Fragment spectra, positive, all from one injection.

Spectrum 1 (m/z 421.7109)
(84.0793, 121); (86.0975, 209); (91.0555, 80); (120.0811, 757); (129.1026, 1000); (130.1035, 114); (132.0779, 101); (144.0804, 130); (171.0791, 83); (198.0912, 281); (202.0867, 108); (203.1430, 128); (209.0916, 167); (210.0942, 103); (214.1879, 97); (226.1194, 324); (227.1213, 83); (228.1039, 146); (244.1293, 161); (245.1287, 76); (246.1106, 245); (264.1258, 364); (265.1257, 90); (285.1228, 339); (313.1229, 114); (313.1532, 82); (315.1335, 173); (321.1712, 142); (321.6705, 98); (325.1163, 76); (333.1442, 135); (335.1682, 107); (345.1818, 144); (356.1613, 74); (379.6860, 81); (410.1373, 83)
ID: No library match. Formula: undetermined. Fragments with one fitting formula: 144.0804 C10H10N+, 129.1026 C6H13N2O+, 120.0811 C8H10N+. Observed at 188 s.

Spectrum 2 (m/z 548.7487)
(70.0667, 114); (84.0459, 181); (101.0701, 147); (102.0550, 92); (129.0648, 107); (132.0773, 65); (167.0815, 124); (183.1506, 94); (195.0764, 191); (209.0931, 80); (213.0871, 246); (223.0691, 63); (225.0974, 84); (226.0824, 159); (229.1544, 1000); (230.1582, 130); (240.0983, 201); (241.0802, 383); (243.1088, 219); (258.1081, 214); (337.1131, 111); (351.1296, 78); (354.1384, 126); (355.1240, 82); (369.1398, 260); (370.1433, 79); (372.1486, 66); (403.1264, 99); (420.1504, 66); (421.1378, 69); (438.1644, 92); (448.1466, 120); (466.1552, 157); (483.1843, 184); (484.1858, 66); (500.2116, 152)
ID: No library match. Formula: undetermined. Fragments with one fitting formula: 102.0550 C4H8NO2+, 101.0701 C4H9N2O+. Observed at 194 s.

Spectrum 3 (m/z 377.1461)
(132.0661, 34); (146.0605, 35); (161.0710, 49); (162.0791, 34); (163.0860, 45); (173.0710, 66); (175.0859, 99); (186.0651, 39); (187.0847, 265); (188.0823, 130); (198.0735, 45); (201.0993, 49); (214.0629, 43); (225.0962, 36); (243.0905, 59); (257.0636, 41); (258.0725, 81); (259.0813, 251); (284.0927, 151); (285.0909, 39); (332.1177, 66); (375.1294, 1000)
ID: The ion is C17H21N4O6+. Observed at 197 s.

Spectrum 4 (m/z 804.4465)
(72.0817, 53) = C4H10N+; (117.1028, 90) = C5H13N2O+; (200.1387, 53) = C9H18N3O2+; (201.1226, 126) = C9H17N2O3+; (211.1069, 86) = C10H15N2O3+; (228.1338, 1000) = C10H18N3O3+; (229.1378, 125); (272.1226, 112); (290.1702, 59) = C12H24N3O5+; (327.2018, 367); (328.2035, 62); (329.1816, 124); (343.1581, 112); (361.1749, 102); (398.2003, 66); (410.2407, 107); (416.2130, 59); (428.2533, 313); (429.2496, 65); (442.2277, 117); (460.2371, 72); (478.2498, 154); (497.2698, 120); (498.2714, 67) = C25H40NO9+; (499.2525, 61); (515.2836, 68); (570.2969, 55); (577.3157, 76); (580.3120, 53); (598.3194, 148); (616.3297, 90); (651.3505, 62); (669.3558, 163); (687.3632, 165) = C29H51N8O11+; (768.4321, 54); (804.4481, 376) = C34H62N9O13+ precursor
ID: Ion C34H62N9O13+, likely [M+H]+ of C34H61N9O13; structure open. Confidence 0.81. Observed at 198 s.
Candidates for C34H61N9O13 [M+H]+, with the chance of each: CC(NC(=O)C(NC(=O)C(CO)NC(=O)C(NC(=O)C(NC(=O)C(CCC(N)=O)NC(=O)C(N)C(C)C)C(C)C)C(C)O)C(C)O)C(=O)NC(C(=O)O)C(C)C (in silico) (0.13); none of these (0.87)

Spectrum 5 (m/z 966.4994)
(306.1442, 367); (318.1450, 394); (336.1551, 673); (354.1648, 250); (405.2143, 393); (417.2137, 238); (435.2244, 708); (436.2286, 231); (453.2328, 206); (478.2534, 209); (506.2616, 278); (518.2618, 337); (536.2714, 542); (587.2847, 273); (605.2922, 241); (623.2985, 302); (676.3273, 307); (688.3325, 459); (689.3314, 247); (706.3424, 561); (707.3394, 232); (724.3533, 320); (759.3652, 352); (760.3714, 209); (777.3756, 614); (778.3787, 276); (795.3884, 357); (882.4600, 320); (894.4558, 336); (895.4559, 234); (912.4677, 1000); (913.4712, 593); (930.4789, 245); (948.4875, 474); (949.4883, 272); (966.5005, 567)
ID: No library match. Formula: undetermined. Precursor loses H2O to 948.4875, 2 H2O to 930.4789, 3 H2O to 912.4677. Observed at 199 s.

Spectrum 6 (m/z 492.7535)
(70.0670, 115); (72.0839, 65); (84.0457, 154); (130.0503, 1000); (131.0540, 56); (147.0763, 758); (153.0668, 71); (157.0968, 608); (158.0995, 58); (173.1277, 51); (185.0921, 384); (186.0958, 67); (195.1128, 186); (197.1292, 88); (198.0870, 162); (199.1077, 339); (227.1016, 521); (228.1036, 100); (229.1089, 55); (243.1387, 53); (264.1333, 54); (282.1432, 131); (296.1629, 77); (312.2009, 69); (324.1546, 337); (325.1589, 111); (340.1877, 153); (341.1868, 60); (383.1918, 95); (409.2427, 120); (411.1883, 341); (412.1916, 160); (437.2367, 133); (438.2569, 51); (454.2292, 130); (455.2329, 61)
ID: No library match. Formula: undetermined. Fragments with one fitting formula: 147.0763 C5H11N2O3+, 130.0503 C5H8NO3+. Observed at 201 s.

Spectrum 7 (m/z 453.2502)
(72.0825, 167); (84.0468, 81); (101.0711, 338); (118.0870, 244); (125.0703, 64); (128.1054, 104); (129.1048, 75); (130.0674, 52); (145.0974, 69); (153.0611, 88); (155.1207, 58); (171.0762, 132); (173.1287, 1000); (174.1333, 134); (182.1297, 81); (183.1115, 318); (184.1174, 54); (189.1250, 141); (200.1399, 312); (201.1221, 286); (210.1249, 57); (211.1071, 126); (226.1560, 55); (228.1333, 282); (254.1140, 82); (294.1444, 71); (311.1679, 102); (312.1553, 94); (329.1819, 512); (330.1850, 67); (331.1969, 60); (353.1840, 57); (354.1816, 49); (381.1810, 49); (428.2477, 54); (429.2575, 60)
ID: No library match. Formula: undetermined. Fragments with one fitting formula: 171.0762 C7H11N2O3+, 118.0870 C5H12NO2+, 101.0711 C4H9N2O+. Observed at 202 s.

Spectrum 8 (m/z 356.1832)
(86.0974, 58) = C5H12N+; (99.0822, 20); (104.1080, 175); (120.0814, 23); (125.0002, 203) = C2H6O4P+; (173.1173, 98) = C9H17O3+; (184.0732, 1000) = C5H15NO4P+; (185.0763, 93); (356.1821, 60) = C14H31NO7P+ precursor
ID: Probably LPC 6:0, C14H30NO7P, as [M+H]+. Confidence 0.75. Observed at 202 s.

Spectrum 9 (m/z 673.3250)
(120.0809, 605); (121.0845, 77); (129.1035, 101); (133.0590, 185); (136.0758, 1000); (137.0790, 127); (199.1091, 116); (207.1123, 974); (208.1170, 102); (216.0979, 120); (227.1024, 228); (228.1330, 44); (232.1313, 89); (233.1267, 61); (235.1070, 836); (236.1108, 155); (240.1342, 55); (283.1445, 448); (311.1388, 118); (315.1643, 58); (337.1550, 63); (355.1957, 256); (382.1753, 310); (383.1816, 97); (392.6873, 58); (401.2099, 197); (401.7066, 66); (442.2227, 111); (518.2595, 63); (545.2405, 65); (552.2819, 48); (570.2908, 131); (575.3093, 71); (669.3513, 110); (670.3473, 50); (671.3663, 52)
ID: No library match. Formula: undetermined. Fragments with one fitting formula: 136.0758 C8H10NO+, 120.0809 C8H10N+. Observed at 210 s.

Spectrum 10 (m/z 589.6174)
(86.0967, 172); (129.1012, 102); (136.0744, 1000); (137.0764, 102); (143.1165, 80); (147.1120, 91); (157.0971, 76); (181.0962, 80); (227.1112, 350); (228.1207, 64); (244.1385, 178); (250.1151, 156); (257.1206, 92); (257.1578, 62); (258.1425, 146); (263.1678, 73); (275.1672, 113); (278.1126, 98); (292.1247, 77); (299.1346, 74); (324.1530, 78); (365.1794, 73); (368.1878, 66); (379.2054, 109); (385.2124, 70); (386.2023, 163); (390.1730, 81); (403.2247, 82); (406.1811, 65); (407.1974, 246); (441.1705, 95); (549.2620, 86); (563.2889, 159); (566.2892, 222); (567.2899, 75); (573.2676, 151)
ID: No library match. Formula: undetermined. Fragments with one fitting formula: 147.1120 C6H15N2O2+, 86.0967 C5H12N+. Observed at 212 s.

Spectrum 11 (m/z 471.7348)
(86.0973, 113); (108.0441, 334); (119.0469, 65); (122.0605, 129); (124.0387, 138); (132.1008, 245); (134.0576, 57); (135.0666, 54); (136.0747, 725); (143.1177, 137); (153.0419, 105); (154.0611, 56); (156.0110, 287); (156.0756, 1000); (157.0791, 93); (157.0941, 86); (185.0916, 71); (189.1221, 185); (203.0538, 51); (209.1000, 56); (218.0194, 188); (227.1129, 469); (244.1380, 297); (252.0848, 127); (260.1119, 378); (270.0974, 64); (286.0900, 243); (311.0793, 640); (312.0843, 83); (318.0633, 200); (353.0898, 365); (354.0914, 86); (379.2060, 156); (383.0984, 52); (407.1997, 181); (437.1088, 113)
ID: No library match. Formula: undetermined. Fragments with one fitting formula: 122.0605 C7H8NO+, 86.0973 C5H12N+. Observed at 215 s.

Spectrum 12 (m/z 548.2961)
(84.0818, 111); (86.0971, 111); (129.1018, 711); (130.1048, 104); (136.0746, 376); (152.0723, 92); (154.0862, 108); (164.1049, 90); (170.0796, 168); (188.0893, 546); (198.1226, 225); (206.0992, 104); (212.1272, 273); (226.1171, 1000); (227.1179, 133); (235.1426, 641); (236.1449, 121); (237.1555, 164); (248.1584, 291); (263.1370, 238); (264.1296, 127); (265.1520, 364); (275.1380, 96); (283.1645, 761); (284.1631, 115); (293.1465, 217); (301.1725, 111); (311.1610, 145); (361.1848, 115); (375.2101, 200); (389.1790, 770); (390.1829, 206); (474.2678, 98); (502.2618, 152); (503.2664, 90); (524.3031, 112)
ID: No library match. Formula: undetermined. Fragments with one fitting formula: 86.0971 C5H12N+. Observed at 215 s.

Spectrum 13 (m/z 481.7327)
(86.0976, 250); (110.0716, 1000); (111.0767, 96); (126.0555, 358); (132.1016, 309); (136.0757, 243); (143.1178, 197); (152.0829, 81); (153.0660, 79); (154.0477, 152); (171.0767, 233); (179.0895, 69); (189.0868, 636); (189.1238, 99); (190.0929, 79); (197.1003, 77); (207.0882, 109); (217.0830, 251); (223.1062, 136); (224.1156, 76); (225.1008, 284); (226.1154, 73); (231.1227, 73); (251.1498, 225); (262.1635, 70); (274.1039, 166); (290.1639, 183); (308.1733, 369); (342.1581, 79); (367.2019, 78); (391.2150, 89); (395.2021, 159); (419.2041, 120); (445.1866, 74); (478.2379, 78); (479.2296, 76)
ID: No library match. Formula: undetermined. Fragments with one fitting formula: 126.0555 C6H8NO2+. Observed at 217 s.

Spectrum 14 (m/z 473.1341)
(84.0813, 79) = C5H10N+; (86.0981, 83); (108.0451, 344) = C6H6NO+; (110.0724, 167); (115.0879, 70); (122.0600, 113) = C7H8NO+; (124.0395, 101) = C6H6NO2+; (129.1026, 198) = C6H13N2O+; (136.0762, 436) = C8H10NO+; (145.0506, 73) = C7H5N4+; (153.0415, 73) = C5H5N4O2+; (156.0119, 285) = C6H6NO2S+; (156.0769, 1000) = C6H10N3O2+; (157.0795, 112); (157.1324, 120); (173.1278, 86) = C8H17N2O2+; (218.0226, 229); (226.1189, 108) = C10H16N3O3+; (235.1436, 133) = C13H19N2O2+; (249.0973, 63); (252.0857, 70) = C12H14NO5+; (258.1429, 60); (263.1397, 60) = C14H19N2O3+; (264.1350, 62) = C13H18N3O3+; (266.1248, 83) = C10H20NO7+; (283.1617, 113); (286.0924, 220) = C12H16NO7+; (287.1101, 61); (292.1304, 77); (311.0814, 352) = C12H15N4O4S+; (312.0820, 86); (318.0630, 222) = C12H16NO7S+; (353.0904, 552); (354.0935, 61); (383.1013, 60) = C15H19N4O6S+; (473.1341, 892) = C18H25N4O9S+ precursor
ID: Ion C18H25N4O9S+, likely [M+H]+ of C18H24N4O9S; structure open. This scan alone may not settle the call. Confidence 0.82. Observed at 217 s.
Candidates for C18H24N4O9S [M+H]+, with the chance of each: COc1cc(NS(=O)(=O)c2ccc(NC3OC(CO)C(O)C(O)C3O)cc2)nc(OC)n1 (in silico) (0.13); none of these (0.87)

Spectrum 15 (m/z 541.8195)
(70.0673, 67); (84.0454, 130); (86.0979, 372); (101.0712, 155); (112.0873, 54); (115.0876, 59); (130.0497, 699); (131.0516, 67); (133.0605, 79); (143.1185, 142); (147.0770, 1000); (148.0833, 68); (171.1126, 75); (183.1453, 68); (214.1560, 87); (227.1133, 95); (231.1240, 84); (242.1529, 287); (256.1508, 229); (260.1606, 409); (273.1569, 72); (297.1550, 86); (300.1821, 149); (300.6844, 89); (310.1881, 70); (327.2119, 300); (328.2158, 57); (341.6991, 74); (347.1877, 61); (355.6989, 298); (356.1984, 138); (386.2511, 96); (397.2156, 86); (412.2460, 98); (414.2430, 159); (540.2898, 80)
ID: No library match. Formula: undetermined. Fragments with one fitting formula: 143.1185 C7H15N2O+, 130.0497 C5H8NO3+, 101.0712 C4H9N2O+. Observed at 217 s.

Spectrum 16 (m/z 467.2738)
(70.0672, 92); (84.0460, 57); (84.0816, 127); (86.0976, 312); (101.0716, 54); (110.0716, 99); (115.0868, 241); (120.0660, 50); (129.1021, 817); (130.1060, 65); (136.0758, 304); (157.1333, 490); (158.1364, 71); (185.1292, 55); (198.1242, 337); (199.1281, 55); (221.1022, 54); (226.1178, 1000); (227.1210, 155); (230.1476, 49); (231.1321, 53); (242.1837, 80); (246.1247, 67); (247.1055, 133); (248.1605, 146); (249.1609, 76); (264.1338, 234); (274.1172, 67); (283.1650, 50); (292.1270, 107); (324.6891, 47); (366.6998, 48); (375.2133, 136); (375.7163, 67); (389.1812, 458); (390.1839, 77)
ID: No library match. Formula: undetermined. Fragments with one fitting formula: 136.0758 C8H10NO+, 115.0868 C5H11N2O+, 101.0716 C4H9N2O+, 84.0816 C5H10N+. Observed at 218 s.

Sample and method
Source given for the study: food metagenome
Instrument: maXis
Preparation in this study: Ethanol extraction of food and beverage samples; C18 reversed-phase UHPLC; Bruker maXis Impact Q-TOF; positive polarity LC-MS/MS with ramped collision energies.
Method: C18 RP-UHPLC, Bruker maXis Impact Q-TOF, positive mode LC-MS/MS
Material: food and beverage
Extract: ethanol
Project: Global Foodomics dataset 3500
